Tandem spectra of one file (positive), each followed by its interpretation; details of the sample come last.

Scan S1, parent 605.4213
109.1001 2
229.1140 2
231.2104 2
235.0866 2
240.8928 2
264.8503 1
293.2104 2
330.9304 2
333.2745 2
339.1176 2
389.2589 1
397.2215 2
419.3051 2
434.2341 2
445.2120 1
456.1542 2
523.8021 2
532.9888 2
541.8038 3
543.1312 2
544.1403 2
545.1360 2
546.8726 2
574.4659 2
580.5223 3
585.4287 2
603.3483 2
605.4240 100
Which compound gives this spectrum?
Best ion formula, uncertain: C30H62NaO10+. This ion alone may not settle the call. Retention 289 s.

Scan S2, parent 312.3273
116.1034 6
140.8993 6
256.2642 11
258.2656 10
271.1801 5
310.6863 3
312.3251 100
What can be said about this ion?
Best ion formula, uncertain: C20H42NO+. Retention 356 s.

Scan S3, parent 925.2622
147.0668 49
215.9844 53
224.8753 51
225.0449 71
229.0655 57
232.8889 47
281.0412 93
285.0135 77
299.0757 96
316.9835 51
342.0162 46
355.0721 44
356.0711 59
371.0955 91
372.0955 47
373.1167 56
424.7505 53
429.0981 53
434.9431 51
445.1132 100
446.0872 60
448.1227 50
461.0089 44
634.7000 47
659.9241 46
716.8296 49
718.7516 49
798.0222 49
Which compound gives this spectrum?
Reads as siloxane background ion. A better scan would help confirm this. Retention 440 s.

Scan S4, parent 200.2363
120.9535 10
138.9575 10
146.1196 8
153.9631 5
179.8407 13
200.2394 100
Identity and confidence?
Best ion formula, uncertain: C13H30N+. Retention 207 s.

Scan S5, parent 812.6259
107.9678 4
184.0726 100 C5H15NO4P+
185.0773 6
193.0841 4
196.1001 3
297.1364 5
348.0289 3
354.2804 4
502.3462 4
524.3706 3
577.3388 4
587.8441 4
625.5098 4
688.4249 4
749.5047 4
809.5762 5
809.6373 6
810.6056 9
812.6176 65 C46H87NO8P+ precursor
What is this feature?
Probably PC 38:3, C46H86NO8P, as [M+H]+. A better scan would help confirm this. Retention 312 s.

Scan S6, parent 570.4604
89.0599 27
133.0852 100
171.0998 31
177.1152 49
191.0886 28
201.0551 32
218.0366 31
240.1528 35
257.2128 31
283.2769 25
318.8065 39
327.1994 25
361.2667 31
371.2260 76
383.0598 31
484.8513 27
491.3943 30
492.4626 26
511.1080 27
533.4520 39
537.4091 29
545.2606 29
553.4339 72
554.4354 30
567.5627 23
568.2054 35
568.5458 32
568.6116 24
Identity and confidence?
Precursor loses NH3 to 553.4339. Small ions: 89.0599 C4H9O2+. Retention 303 s.

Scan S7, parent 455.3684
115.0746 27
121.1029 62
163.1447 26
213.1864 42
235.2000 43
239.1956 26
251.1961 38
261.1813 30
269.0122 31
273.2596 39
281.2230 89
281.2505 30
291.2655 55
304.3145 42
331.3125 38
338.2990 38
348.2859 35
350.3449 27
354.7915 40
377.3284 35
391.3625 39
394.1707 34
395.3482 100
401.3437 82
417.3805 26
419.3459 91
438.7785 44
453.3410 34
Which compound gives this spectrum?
Best ion formula, uncertain: C27H51O5+. A better scan would help confirm this. Retention 319 s.

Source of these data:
Source: Homo sapiens
MS platform: maXis
Preparation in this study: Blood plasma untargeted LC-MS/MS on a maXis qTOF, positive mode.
Run details: method: LC-MS/MS positive mode maXis; clinical group: before antibiotics; material: blood plasma; time: 480 min after dosing; treatment: probe drugs (omeprazole, dextromethorphan, caffeine, midazolam)
Dataset: INN - Drug Metabolism Blood
MassIVE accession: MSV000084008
